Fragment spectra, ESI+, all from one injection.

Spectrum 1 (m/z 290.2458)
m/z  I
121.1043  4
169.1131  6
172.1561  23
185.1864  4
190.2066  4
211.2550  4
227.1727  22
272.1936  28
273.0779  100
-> Ion formula probably C17H33NNaO+. This ion alone may not settle the call. Much of the strong signal is not assigned to this ion. Elutes at 6.6 min.

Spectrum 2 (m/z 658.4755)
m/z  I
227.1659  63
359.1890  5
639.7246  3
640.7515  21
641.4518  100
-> Neutral losses: NH3 to 641.4518. Elutes at 6.4 min.

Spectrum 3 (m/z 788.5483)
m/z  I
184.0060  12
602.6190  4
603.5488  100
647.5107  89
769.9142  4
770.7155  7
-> Ion formula probably C42H79NO10P+. A better scan would help confirm this. Elutes at 18.0 min.

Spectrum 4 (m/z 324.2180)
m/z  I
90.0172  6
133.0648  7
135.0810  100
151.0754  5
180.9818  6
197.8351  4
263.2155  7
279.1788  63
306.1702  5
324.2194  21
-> Ion formula probably C18H30NO4+. Elutes at 6.3 min.
Peaks: 133.0648 = C9H9O+; 135.0810 = C9H11O+; 151.0754 = C9H11O2+; 324.2194 = C18H30NO4+ (precursor)

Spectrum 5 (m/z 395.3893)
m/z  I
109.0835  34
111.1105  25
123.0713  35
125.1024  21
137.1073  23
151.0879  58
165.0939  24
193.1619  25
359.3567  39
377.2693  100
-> Ion formula C26H51O2+; adduct and structure open. A better scan would help confirm this. Much of the strong signal is not assigned to this ion. Elutes at 11.4 min.

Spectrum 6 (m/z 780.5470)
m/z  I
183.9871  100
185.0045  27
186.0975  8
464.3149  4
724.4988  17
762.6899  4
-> Ion formula probably C44H77NO8P+. What was isolated is the M+2 isotope of that ion. Elutes at 16.4 min.

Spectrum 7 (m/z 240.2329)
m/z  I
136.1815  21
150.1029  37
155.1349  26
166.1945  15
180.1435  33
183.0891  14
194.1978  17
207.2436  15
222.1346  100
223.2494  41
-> Ion formula probably C15H30NO+. Much of the strong signal is not assigned to this ion. Elutes at 8.5 min.

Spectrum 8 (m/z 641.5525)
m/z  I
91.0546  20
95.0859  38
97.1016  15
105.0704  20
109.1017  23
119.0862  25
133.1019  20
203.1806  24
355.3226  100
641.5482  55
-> Candidate ion formulas, none certain: C42H73O4+ (100% of fragment height). If right, neutral C42H72O4, [M+H]+. Assuming C42H73O4+: fragment formulas: 355.3226 C22H43O3+, 203.1806 C15H23+, 133.1019 C10H13+, 119.0862 C9H11+, 109.1017 C8H13+, 105.0704 C8H9+, 97.1016 C7H13+, 95.0859 C7H11+, 91.0546 C7H7+. Elutes at 18.3 min.

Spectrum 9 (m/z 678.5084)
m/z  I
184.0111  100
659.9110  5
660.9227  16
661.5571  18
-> Ion formula probably C36H73NO8P+. A better scan would help confirm this. Much of the strong signal is not assigned to this ion. Elutes at 13.6 min.

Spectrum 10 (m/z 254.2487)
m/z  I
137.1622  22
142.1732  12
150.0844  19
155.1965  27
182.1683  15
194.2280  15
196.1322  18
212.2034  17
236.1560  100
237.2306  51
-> Ion formula probably C16H32NO+. Much of the strong signal is not assigned to this ion. Elutes at 7.8 min.

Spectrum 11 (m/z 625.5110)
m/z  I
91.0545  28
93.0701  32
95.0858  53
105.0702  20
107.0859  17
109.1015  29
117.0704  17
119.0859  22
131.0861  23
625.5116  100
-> Low-mass fragments fit 131.0861 C10H11+, 119.0859 C9H11+, 117.0704 C9H9+, 109.1015 C8H13+, 107.0859 C8H11+, 105.0702 C8H9+, 95.0858 C7H11+, 93.0701 C7H9+, 91.0545 C7H7+. Possible markers: 91.0545 (benzyl or tropylium). Elutes at 14.8 min.

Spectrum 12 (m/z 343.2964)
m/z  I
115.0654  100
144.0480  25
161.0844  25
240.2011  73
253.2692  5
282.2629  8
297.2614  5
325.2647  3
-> Ion formula C19H39N2O3+; adduct and structure open. A better scan would help confirm this. Much of the strong signal is not assigned to this ion. Elutes at 7.1 min.

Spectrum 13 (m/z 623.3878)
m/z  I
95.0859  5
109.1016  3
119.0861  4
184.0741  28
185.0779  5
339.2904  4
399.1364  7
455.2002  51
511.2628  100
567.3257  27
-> Neutral losses: C4H8 to 567.3257. Candidate ion formulas, none certain: C38H56O5P+ (96% of fragment height). Elutes at 14.4 min.

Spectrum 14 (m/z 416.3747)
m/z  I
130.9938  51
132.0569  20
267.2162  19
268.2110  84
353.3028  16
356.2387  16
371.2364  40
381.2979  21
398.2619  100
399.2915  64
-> Ion formula probably C24H50NO4+. A better scan would help confirm this. Much of the strong signal is not assigned to this ion. Elutes at 11.3 min.

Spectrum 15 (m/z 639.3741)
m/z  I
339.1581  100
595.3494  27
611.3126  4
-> Candidate ion formulas, none certain: C32H56NaO11+ (64% of fragment height). Elutes at 7.5 min.

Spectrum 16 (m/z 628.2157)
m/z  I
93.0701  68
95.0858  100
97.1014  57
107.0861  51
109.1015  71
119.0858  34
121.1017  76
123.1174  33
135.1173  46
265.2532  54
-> Low-mass fragments fit 135.1173 C10H15+, 123.1174 C9H15+, 121.1017 C9H13+, 119.0858 C9H11+, 109.1015 C8H13+, 107.0861 C8H11+, 97.1014 C7H13+, 95.0858 C7H11+, 93.0701 C7H9+. Candidate ion formulas, none certain: C33H35NNaO10+ (95% of fragment height); C30H34N3O12+ (92% of fragment height). Elutes at 16.6 min.

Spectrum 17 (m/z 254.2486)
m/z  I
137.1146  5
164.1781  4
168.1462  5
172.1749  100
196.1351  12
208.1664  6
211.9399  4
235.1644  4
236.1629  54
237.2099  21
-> Ion formula probably C16H32NO+. Much of the strong signal is not assigned to this ion. Elutes at 7.1 min.

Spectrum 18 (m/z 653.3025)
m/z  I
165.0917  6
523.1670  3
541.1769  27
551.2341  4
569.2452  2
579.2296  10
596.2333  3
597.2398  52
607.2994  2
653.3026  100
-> Neutral losses: C4H8 to 597.2398. Candidate ion formulas, none certain: C29H49O16+ (94% of fragment height). If right, neutral C29H48O16, [M+H]+. Assuming C29H49O16+: fragments: 597.2398 C25H41O16+, 579.2296 C25H39O15+, 551.2341 C24H39O14+, 541.1769 C21H33O16+, 523.1670 C21H31O15+, 165.0917 C10H13O2+. Elutes at 6.3 min.

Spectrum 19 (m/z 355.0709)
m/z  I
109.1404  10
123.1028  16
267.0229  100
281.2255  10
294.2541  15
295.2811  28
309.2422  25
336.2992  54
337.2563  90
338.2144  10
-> Reads as siloxane background ion. A better scan would help confirm this. Elutes at 14.5 min.

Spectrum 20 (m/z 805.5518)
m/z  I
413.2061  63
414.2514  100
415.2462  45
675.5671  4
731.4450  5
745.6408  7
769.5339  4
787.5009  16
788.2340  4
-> Ion formula probably C45H78N2O8P+. Elutes at 12.0 min.

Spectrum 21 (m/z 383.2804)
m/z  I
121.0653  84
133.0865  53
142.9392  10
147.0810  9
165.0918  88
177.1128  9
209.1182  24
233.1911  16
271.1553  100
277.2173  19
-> [M+H]+ of C22H38O5, probably Triton X-45(n=4), CC(C)(C)CC(C)(C)c1ccc(OCCOCCOCCOCCO)cc1. Elutes at 6.4 min.
Peaks: 121.0653 = C8H9O+; 147.0810 = C10H11O+; 165.0918 = C10H13O2+; 209.1182 = C12H17O3+; 233.1911 = C16H25O+; 271.1553 = C14H23O5+; 277.2173 = C18H29O2+
Ranked candidates for C22H38O5 [M+H]+: Triton X-45(n=4), CC(C)(C)CC(C)(C)c1ccc(OCCOCCOCCOCCO)cc1 0.75; something else 0.25

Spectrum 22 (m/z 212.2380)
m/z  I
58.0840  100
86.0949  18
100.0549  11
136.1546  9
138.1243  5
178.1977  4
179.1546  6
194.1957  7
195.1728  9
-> Ion formula probably C14H30N+. May be an in-source fragment. Much of the strong signal is not assigned to this ion. Elutes at 6.4 min.

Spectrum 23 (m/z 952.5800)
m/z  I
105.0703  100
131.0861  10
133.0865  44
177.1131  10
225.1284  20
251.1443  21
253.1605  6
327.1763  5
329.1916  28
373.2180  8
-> Low-mass fragments fit 133.0865 C6H13O3+, 131.0861 C10H11+, 105.0703 C8H9+. Possible markers: 133.0865 (polyethylene glycol unit). Elutes at 6.6 min.

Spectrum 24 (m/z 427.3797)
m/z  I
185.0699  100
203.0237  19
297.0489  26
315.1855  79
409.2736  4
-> Ion formula C26H51O4+; adduct and structure open. A better scan would help confirm this. Much of the strong signal is not assigned to this ion. Elutes at 16.2 min.

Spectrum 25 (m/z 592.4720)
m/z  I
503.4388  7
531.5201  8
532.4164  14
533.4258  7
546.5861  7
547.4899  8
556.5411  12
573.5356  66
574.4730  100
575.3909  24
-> Ion formula C32H67NO6P+; adduct and structure open. A better scan would help confirm this. Much of the strong signal is not assigned to this ion. Elutes at 15.0 min.

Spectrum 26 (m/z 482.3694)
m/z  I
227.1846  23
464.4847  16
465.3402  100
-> Candidate ion formulas, none certain: C28H52NO3S+ (64% of fragment height). Elutes at 6.7 min.

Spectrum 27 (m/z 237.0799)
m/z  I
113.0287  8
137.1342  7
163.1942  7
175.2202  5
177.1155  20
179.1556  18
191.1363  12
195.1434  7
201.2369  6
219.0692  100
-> Ion formula probably C12H14ClN2O+. Elutes at 13.5 min.
Peaks: 219.0692 = C12H12ClN2+ loss of H2O
Ranked candidates for C12H13ClN2O [M+H]+: reproxalap, CC(C)(O)c1nc2ccc(Cl)cc2cc1N 0.43; something else 0.57

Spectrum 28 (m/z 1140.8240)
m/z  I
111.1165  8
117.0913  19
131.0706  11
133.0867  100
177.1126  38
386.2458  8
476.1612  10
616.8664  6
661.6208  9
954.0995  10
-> C56H118NO21+; most likely C56H114O21 as [M+NH4]+. No structure assigned. Elutes at 9.0 min.
Peaks: 111.1165 = C8H15+; 117.0913 = C6H13O2+; 131.0706 = C6H11O3+; 133.0867 = C6H13O3+; 177.1126 = C8H17O4+; 476.1612 = C16H30NO15+
Ranked candidates for C56H114O21 [M+NH4]+: Polyethylene glycol cetyl ether, CCCCCCCCCCCCCCCCOCCOCCOCCOCCOCCOCCOCCOCCOCCOCCOCCOCCOCCOCCOCCOCCOCCOCCOCCOCCO 0.52; CC(C)CCCCCCCCCCCCCOCCOCCOCCOCCOCCOCCOCCOCCOCCOCCOCCOCCOCCOCCOCCOCCOCCOCCOCCOCCO 0.03; something else 0.45

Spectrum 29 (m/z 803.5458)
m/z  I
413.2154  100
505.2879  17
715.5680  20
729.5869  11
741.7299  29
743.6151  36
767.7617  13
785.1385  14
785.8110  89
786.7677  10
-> Ion formula probably C48H76NaO8+. Much of the strong signal is not assigned to this ion. Elutes at 12.1 min.

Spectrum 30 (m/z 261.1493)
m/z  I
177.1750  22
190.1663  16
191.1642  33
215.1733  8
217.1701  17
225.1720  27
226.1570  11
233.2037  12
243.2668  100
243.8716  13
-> Ion formula probably C16H21O3+. A better scan would help confirm this. Much of the strong signal is not assigned to this ion. Elutes at 12.0 min.

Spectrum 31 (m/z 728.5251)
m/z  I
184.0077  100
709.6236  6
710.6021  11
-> Ion formula probably C40H75NO8P+. Elutes at 16.3 min.

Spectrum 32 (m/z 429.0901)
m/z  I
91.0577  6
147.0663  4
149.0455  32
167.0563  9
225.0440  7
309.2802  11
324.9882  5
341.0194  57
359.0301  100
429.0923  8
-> Reads as siloxane background ion. Elutes at 9.6 min.

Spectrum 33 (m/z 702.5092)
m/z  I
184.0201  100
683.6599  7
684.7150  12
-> Ion formula probably C38H73NO8P+. A better scan would help confirm this. Elutes at 16.1 min.

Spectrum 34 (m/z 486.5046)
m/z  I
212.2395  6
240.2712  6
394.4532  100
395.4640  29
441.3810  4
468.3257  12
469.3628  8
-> Ion formula probably C34H64N+. Elutes at 15.6 min.

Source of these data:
Source: Homo sapiens
Acquired on: LTQ Orbitrap Velos
Preparation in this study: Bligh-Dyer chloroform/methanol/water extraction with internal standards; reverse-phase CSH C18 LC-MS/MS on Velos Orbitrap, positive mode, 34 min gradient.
Material: cells
Time: 24 h
Treatment: SARS-CoV-2 infection (USA-WA1/2020)
Strain: HEK293T-ACE2
Title: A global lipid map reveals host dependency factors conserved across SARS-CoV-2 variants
